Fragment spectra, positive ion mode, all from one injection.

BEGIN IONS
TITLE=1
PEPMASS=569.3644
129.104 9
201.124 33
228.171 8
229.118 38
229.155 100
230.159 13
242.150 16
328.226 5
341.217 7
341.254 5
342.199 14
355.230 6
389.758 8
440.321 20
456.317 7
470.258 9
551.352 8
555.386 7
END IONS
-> Best ion formula, uncertain: C27H49N6O7+. A better scan would help confirm this. Retention time: 4.6 min.
Peak assignments: m/z 201.124 C9H17N2O3+; m/z 228.171 C11H22N3O2+; m/z 229.118 C10H17N2O4+; m/z 229.155 C11H21N2O3+; m/z 242.150 C11H20N3O3+; m/z 341.217 C16H29N4O4+; m/z 341.254 C17H33N4O3+; m/z 342.199 C11H28N5O7+; m/z 355.230 C12H31N6O6+; m/z 456.317 C22H42N5O5+ loss of C5H7NO2

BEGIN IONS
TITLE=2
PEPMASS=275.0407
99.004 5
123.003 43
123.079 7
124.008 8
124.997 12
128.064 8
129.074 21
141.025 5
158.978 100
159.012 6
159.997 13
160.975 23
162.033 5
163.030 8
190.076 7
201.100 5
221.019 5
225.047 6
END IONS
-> Ranked ion formulas (unconfirmed): C14H12ClN2S+ 0.09. Retention time: 4.7 min.

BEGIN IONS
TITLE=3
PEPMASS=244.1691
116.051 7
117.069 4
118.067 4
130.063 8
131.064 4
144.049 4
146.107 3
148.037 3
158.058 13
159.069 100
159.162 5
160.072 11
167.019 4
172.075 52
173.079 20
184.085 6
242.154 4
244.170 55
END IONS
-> Best ion formula, uncertain: C16H22NO+. The call may need more than this one scan. Retention time: 5.2 min.
Candidates for C16H21NO [M+H]+, with the chance of each: HHQ, CCCCCCCc1cc(=O)c2ccccc2[nH]1, p=0.31; none of these, p=0.69
Peak assignments: m/z 159.069 C10H9NO+•; m/z 172.075 C11H10NO+ loss of C5H12; m/z 244.170 C16H22NO+ (precursor)

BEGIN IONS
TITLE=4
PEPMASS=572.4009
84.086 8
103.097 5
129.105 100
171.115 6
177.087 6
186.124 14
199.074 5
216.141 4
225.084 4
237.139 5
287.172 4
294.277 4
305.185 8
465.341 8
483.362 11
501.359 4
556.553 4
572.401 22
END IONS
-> C28H54N5O7+; most likely C28H53N5O7 as [M+H]+. No structure assigned. Some main peaks are unassigned, so the spectrum may be mixed. Retention time: 5.7 min.

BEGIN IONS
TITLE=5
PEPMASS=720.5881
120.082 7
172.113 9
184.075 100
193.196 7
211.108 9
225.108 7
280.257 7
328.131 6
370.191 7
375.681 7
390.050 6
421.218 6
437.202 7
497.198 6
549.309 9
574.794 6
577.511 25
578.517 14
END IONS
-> Probably PC O-32:0, C40H82NO7P, as [M+H]+. Retention time: 6.1 min.
Peak assignments: m/z 120.082 C8H10N+; m/z 184.075 C12H10NO+; m/z 193.196 C14H25+

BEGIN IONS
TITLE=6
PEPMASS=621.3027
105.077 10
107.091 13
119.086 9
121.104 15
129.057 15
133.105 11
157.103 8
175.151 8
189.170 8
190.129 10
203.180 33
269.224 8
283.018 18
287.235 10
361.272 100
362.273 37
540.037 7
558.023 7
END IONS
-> The ion is C29H50O12P+. A better scan would help confirm this. Retention time: 6.2 min.

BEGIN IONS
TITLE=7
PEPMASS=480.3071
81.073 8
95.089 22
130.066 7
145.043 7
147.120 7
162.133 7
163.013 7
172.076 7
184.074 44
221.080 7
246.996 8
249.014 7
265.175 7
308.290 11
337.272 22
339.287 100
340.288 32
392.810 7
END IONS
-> The ion is C23H47NO7P+. Retention time: 6.3 min.

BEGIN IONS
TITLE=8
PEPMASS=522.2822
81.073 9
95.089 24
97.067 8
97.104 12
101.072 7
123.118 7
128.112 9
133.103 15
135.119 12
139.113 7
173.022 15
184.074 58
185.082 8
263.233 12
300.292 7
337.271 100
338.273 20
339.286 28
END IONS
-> Best ion formula, uncertain: C24H45NO9P+. Retention time: 6.3 min.

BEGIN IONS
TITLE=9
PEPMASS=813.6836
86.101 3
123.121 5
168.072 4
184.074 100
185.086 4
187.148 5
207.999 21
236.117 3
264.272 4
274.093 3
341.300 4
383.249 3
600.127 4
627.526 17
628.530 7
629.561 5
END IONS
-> Probably SM 42:2;O2, C47H93N2O6P, as [M+H]+. Retention time: 6.3 min.
Peak assignments: m/z 184.074 C5H15NO4P+; m/z 187.148 C14H19+; m/z 627.526 C36H72N2O4P+ loss of C11H22O2; m/z 629.561 C38H78O4P+ loss of C9H16N2O2

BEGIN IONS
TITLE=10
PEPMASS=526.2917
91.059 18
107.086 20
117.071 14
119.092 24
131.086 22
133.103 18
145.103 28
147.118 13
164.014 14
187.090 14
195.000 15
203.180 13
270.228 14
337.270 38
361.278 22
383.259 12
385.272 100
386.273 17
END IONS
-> The ion is C27H45NO7P+. Retention time: 6.4 min.

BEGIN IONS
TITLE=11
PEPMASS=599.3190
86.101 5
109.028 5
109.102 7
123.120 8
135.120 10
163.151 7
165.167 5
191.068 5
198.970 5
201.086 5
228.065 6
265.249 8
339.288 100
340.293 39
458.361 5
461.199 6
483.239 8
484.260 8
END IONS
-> Best ion formula, uncertain: C27H52O12P+. A better scan would help confirm this. Retention time: 6.5 min.

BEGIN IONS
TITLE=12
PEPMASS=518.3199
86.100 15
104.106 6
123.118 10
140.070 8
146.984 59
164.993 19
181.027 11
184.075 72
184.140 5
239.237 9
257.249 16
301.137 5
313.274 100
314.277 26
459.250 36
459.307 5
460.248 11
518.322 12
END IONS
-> A weak lead: LPC 16:0, C24H50NO7P, [M+Na]+. A better scan would help confirm this. Retention time: 6.6 min.
Peak assignments: m/z 146.984 C4H4O4P+; m/z 164.993 C2H7NaO5P+; m/z 239.237 C16H31O+; m/z 313.274 C19H37O3+; m/z 459.250 C21H41NaO7P+ loss of C3H9N

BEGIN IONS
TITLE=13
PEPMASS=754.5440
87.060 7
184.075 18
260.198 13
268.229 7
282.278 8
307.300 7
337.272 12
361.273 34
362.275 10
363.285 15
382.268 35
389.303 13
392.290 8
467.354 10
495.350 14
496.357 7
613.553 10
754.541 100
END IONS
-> Unassigned. Retention time: 6.6 min.

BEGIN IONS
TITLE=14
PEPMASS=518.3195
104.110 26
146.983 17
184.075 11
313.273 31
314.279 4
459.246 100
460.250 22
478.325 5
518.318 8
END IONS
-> The ion is C24H50NNaO7P+. A better scan would help confirm this. Retention time: 6.7 min.

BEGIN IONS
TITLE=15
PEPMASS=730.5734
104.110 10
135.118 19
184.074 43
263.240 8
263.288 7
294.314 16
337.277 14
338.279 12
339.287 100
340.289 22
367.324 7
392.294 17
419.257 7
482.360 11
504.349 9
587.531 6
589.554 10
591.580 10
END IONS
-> The ion is C41H81NO7P+. Retention time: 6.9 min.

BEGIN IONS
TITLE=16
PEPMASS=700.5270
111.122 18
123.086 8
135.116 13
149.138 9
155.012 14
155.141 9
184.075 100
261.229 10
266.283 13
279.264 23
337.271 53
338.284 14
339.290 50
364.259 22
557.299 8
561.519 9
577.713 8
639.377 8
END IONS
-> Best ion formula, uncertain: C39H75NO7P+. Class: Glycerophospholipids. Retention time: 6.9 min.
Peak assignments: m/z 184.075 C12H10NO+; m/z 338.284 C24H36N+; m/z 339.290 C21H39O3+

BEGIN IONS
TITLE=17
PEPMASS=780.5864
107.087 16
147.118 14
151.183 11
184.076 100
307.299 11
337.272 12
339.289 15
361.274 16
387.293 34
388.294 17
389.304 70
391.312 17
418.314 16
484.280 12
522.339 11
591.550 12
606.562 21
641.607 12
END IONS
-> Best ion formula, uncertain: C45H83NO7P+. Class: Glycerophospholipids. Retention time: 7.0 min.
Peak assignments: m/z 147.118 C11H15+; m/z 184.076 C12H10NO+; m/z 307.299 C21H39O+; m/z 339.289 C21H39O3+; m/z 361.274 C23H37O3+; m/z 387.293 C28H37N+•; m/z 389.304 C25H41O3+; m/z 606.562 C42H72NO+ loss of C3H11O6P

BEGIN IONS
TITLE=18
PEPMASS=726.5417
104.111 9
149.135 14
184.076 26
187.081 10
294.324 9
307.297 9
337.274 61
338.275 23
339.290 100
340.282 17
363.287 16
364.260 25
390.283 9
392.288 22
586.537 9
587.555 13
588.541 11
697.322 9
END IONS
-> C41H77NO7P+; most likely C41H76NO7P as [M+H]+. No structure assigned. Class: Glycerophospholipids. Retention time: 7.0 min.
Peak assignments: m/z 184.076 C12H10NO+; m/z 337.274 C21H37O3+; m/z 339.290 C21H39O3+; m/z 364.260 C18H39NO4P+

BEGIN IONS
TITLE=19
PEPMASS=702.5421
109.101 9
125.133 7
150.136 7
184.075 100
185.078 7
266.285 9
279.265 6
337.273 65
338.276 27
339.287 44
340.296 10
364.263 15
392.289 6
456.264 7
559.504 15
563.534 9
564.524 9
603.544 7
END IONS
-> Best ion formula, uncertain: C39H77NO7P+. A better scan would help confirm this. Retention time: 7.0 min.

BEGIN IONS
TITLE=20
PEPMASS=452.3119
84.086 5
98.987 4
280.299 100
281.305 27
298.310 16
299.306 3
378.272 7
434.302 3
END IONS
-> Best ion formula, uncertain: C22H47NO6P+. A better scan would help confirm this. Retention time: 7.1 min.
Peak assignments: m/z 280.299 C19H38N+ loss of C3H9O6P; m/z 298.310 C19H40NO+ loss of C3H7O5P

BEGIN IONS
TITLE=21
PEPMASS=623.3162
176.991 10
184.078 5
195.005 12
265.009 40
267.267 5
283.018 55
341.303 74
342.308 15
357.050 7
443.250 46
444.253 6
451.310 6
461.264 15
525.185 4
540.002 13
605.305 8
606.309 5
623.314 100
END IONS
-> Best ion formula, uncertain: C27H53NaO12P+. A better scan would help confirm this. Retention time: 7.1 min.

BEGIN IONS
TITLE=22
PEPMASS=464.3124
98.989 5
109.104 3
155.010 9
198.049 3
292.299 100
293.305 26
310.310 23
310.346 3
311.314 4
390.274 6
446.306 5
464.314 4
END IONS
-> The ion is C23H47NO6P+. A better scan would help confirm this. Retention time: 7.1 min.
Peak assignments: m/z 155.010 C3H8O5P+; m/z 292.299 C20H38N+ loss of C3H9O6P; m/z 310.310 C20H40NO+ loss of C3H7O5P; m/z 464.314 C23H47NO6P+ (precursor)

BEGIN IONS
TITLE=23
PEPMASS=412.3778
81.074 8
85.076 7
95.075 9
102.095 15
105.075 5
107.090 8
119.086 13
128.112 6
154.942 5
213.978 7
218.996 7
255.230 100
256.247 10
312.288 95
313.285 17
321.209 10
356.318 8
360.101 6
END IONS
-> The ion is C25H50NO3+. A better scan would help confirm this. Retention time: 7.2 min.

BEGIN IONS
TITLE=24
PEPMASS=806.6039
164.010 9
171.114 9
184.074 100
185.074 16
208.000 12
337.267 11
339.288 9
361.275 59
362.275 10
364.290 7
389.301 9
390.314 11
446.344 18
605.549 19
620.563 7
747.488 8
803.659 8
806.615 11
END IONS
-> Best ion formula, uncertain: C47H85NO7P+. Retention time: 7.2 min.
Peak assignments: m/z 184.074 C5H15NO4P+; m/z 208.000 C5H7NO6P+; m/z 361.275 C23H37O3+; m/z 390.314 C21H45NO3P+; m/z 605.549 C39H73O4+; m/z 620.563 C39H74NO4+ loss of C8H11O3P; m/z 806.615 C47H85NO7P+ (precursor)

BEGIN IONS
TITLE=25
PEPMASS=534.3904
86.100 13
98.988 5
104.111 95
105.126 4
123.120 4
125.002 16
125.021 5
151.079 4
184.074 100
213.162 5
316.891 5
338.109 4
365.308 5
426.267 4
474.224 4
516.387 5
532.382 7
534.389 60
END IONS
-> C28H57NO6P+; most likely C28H56NO6P as [M+H]+. No structure assigned. Class: Glycerophospholipids. A better scan would help confirm this. Retention time: 7.2 min.
Peak assignments: m/z 184.074 C5H15NO4P+; m/z 534.389 C28H57NO6P+ (precursor)

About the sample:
Organism or sample type: Homo sapiens
Instrument: maXis
Clinical group: cystic fibrosis
Extract: ethyl acetate and methanol
Material: sputum
Method: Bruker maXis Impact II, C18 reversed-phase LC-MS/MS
Dataset: Longitudinal CF Sputum Samples
Tags: Cystic Fibrosis
